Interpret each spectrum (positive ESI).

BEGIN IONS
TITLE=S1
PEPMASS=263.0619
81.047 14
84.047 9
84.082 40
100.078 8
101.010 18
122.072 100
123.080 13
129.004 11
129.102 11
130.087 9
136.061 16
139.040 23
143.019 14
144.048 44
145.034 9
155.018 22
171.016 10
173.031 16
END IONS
Mass differences fit C6H10O5 to 101.010. Elutes at 0.3 min.

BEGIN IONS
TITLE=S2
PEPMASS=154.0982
70.066 3
81.010 21 C3HN2O+ loss of C4H11N
82.040 13 C3H4N3+ loss of C4H8O
83.026 5
83.063 6
91.055 4
95.061 30 C5H7N2+ loss of C2H5NO
108.019 6
108.045 4
110.036 100 C4H4N3O+ loss of C3H8
110.073 3
110.978 3
111.040 6
122.060 3
125.047 3
128.046 3
135.031 14
136.015 70
END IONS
Ion C7H12N3O+, likely [M+H]+ of C7H11N3O; structure open. This scan alone may not settle the call. Elutes at 0.4 min.
Structure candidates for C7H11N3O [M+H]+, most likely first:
N-Acetylhistamine, CC(=O)NCCc1c[nH]cn1 (0.38)
none of these (0.62)

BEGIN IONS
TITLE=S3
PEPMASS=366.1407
120.081 15 C8H10N+
121.029 57 C7H5O2+
122.060 21 C7H8NO+
134.061 13 C8H8NO+
136.039 19 C7H6NO2+
138.057 24
150.056 49 C8H8NO2+
151.040 100 C8H7O3+
167.033 20 C8H7O4+ loss of C6H17NO6
168.067 13
178.051 48 C9H8NO3+ loss of C5H16O7
179.034 100 C9H7O4+ loss of C5H17NO6
182.046 15 C8H8NO4+ loss of C6H16O6
196.061 48 C9H10NO4+ loss of C5H14O6
197.046 43 C9H9O5+ loss of C5H15NO5
214.072 14 C9H12NO5+ loss of C5H12O5
238.071 15 C11H12NO5+ loss of C3H12O5
316.102 23 C13H18NO8+ loss of CH6O2
END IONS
[M+H]+ of C14H23NO10; a weak lead is N-acetyl-9-O-acetyl-2-O-methyl-alpha-neuraminic acid, COC1(C(=O)O)CC(O)C(NC(C)=O)C(C(O)C(O)COC(C)=O)O1 or something close to it. Likely class: Organooxygen compounds. Elutes at 0.5 min.
Structure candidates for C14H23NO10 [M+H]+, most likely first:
N-acetyl-9-O-acetyl-2-O-methyl-alpha-neuraminic acid, COC1(C(=O)O)CC(O)C(NC(C)=O)C(C(O)C(O)COC(C)=O)O1 (0.39)
COC(COC(C)=O)C(O)C1OC(O)(C(=O)O)CC(O)C1NC(C)=O (0.06)
COC1(C(=O)O)CC(OC(C)=O)C(NC(C)=O)C(C(O)C(O)CO)O1 (0.04)
COC(CO)C(O)C1OC(O)(C(=O)O)CC(OC(C)=O)C1NC(C)=O (0.03)
COC(C(O)C(C)=O)C(O)C1OC(O)(C(=O)O)CC(O)C1NC(C)=O (0.03)
none of these (0.45)

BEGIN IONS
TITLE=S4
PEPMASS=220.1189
70.031 14
85.065 17 C5H9O+ loss of C4H9NO4
90.055 38 C3H8NO2+ loss of C6H10O3
95.050 35 C6H7O+ loss of C3H11NO4
96.081 19 C6H10N+ loss of C3H8O5
98.025 81 C4H4NO2+ loss of C5H14O3
103.077 13 C5H11O2+ loss of C4H7NO3
113.061 22 C6H9O2+ loss of C3H9NO3
120.082 28 C8H10N+ loss of CH8O5
124.076 100 C7H10NO+ loss of C2H8O4
130.067 17
132.046 17
142.087 22 C7H12NO2+ loss of C2H6O3
157.075 10
158.060 11
166.088 17
184.097 17 C9H14NO3+ loss of 2 H2O
202.107 35 C9H16NO4+ loss of H2O
END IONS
[M+H]+ of C9H17NO5, probably pantothenic acid, CC(C)(CO)C(O)C(=O)NCCC(=O)O. Elutes at 0.8 min.
Structure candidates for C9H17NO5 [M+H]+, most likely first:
pantothenic acid, CC(C)(CO)C(O)C(=O)NCCC(=O)O (0.90)
none of these (0.10)

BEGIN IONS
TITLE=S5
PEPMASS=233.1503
70.065 7 C4H8N+ loss of C6H13NO4
72.086 5
74.062 100 C3H8NO+ loss of C7H13NO3
84.046 11 C4H6NO+ loss of C6H15NO3
84.082 14 C5H10N+ loss of C5H11NO4
86.097 81 C5H12N+ loss of C5H9NO4
91.055 5 C7H7+ loss of C3H14N2O4
103.055 13 C8H7+ loss of C2H14N2O4
110.074 14
120.081 25 C8H10N+ loss of C2H11NO4
130.067 5 C9H8N+ loss of CH13NO4
130.085 9 C6H12NO2+ loss of C4H9NO2
132.079 10 C9H10N+ loss of CH11NO4
132.103 26 C6H14NO2+ loss of C4H7NO2
142.125 18
144.082 7 C10H10N+ loss of H11NO4
169.133 10 C9H17N2O+ loss of CH2O2 + H2O
187.145 10 C9H19N2O2+ loss of CH2O2
END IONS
Ion C10H21N2O4+, likely [M+H]+ of C10H20N2O4; structure open. This scan alone may not settle the call. Elutes at 0.9 min.
Structure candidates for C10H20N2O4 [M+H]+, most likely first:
Thr-Ile, CCC(C)C(NC(=O)C(N)C(C)O)C(=O)O (0.13)
Threonylleucine, CC(C)CC(NC(=O)C(N)C(C)O)C(=O)O (0.04)
none of these (0.83)

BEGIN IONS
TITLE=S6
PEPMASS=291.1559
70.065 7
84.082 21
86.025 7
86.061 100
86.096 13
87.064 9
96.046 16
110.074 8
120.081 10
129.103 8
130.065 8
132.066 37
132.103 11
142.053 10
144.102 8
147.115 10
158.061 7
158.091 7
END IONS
Low-mass fragments fit 132.103 C6H14NO2+, 129.103 C6H13N2O+, 86.096 C5H12N+, 86.061 C4H8NO+, 86.025 C3H4NO2+, 84.082 C5H10N+, 70.065 C4H8N+. Commonly read as 84.082 (lysine or pipecolate immonium), though other structures fit. Elutes at 1.0 min.

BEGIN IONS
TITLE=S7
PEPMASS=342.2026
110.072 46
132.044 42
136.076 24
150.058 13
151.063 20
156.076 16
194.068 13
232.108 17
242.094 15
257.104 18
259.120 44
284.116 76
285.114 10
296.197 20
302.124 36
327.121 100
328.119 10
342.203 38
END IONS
Mass differences fit CH2O2 to 296.197. Elutes at 1.5 min.

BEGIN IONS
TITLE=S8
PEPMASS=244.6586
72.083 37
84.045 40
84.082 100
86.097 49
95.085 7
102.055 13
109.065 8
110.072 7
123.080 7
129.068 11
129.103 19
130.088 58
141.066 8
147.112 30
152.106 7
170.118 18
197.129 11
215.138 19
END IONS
Unassigned. Elutes at 1.5 min.

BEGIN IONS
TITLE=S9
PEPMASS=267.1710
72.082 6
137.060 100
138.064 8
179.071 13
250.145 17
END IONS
Mass differences fit NH3 to 250.145. Low-mass fragments fit 72.082 C4H10N+. Ranked ion formulas (unconfirmed): C14H23N2O3+ 0.44. Elutes at 1.5 min.

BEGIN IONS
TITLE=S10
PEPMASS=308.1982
72.083 8
84.081 16 C5H10N+
110.072 21
120.081 8 C8H10N+ loss of C8H16N2O3
121.027 9 C7H5O2+ loss of C9H21N3O
123.044 10 C7H7O2+ loss of C9H19N3O
129.102 8 C6H13N2O+ loss of C10H13NO2
130.086 9 C6H12NO2+ loss of C10H14N2O
137.107 100 C8H13N2+ loss of C8H13NO3
150.056 10 C8H8NO2+ loss of C8H18N2O
178.054 10
221.166 26 C13H21N2O+ loss of C3H5NO2
222.168 11
262.191 10 C15H24N3O+ loss of CH2O2
264.210 51
265.211 16
266.187 32 C14H24N3O2+ loss of C2H2O
308.197 97 precursor
END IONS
Ion C16H26N3O3+, likely [M+H]+ of C16H25N3O3; structure open. This scan alone may not settle the call. Elutes at 1.8 min.

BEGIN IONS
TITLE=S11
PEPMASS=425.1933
112.075 6 C6H10NO+
136.076 9 C8H10NO+
144.066 5 C6H10NO3+
150.055 5 C8H8NO2+
151.039 8 C8H7O3+
166.089 9
178.086 5 C10H12NO2+
179.035 15 C9H7O4+
196.061 8 C9H10NO4+
196.098 32 C10H14NO3+
214.109 33
215.113 7
232.116 9 C10H18NO5+ loss of C10H11NO3
292.119 6 C15H18NO5+ loss of C5H11NO3
341.147 6 C19H21N2O4+ loss of CH8O4
389.171 100 C20H25N2O6+ loss of 2 H2O
390.174 19
407.185 5 C20H27N2O7+ loss of H2O
END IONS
Ion C20H29N2O8+, likely [M+H]+ of C20H28N2O8; structure open. Likely class: Carboxylic acids and derivatives. This scan alone may not settle the call. Elutes at 2.0 min.
Structure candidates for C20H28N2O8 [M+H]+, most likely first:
O=C(O)C(Cc1ccccc1)NC(=O)C1CCCN1CC(=O)C(O)C(O)C(O)CO (in silico) (0.16)
O=C(O)C(Cc1ccccc1)NC(=O)C1CCCN1CC1(O)OC(CO)C(O)C1O (in silico) (0.06)
none of these (0.78)

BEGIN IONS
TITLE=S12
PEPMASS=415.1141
162.056 100 C9H8NO2+
163.059 11
208.061 62 C10H10NO4+
209.064 7
END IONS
Tentative composition C20H19N2O8+. Another ion of the same compound would help confirm this. Elutes at 2.2 min.

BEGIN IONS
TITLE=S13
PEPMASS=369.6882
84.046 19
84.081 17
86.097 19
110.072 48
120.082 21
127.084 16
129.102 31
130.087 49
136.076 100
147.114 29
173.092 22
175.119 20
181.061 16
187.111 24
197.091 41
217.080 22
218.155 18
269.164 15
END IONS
Low-mass fragments fit 86.097 C5H12N+, 84.081 C5H10N+, 84.046 C4H6NO+. Commonly read as 84.081 (lysine or pipecolate immonium), 84.046 (glutamate or glutamine fragment), though other structures fit. Elutes at 2.5 min.

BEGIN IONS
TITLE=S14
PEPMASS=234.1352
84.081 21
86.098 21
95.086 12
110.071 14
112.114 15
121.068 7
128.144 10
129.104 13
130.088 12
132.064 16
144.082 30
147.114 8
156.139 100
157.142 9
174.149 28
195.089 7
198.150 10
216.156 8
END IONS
Low-mass fragments fit 132.064 C5H10NO3+, 129.104 C6H13N2O+, 128.144 C8H18N+, 95.086 C7H11+, 86.098 C5H12N+, 84.081 C5H10N+. Commonly read as 86.098 (leucine or isoleucine immonium), 84.081 (lysine or pipecolate immonium), though other structures fit. Elutes at 2.5 min.

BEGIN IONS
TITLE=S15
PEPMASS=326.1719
110.072 17
253.156 6 C13H21N2O3+ loss of C2H3NO2
262.155 12 C14H20N3O2+ loss of CH2O2 + H2O
265.155 5 C14H21N2O3+ loss of CH3NO2
280.166 100 C14H22N3O3+ loss of CH2O2
281.166 13
326.171 13 precursor
END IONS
Ion C15H24N3O5+, likely [M+H]+ of C15H23N3O5; structure open. Elutes at 2.5 min.
Structure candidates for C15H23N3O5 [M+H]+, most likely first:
O=C(O)CCCCCCCC(=O)NC(Cc1cnc[nH]1)C(=O)O (in silico) (0.20)
none of these (0.80)

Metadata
Sample origin: Mus musculus
MS platform: maXis
Preparation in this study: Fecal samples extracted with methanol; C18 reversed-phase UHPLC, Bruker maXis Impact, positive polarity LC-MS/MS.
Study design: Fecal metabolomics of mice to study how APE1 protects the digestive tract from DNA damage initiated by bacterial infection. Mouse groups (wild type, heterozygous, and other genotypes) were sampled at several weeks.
Extract: methanol
Method: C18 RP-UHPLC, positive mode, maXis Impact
Material: feces
Data set: SEED Mouse Fecal
Keywords: mouse, fecal, SEED
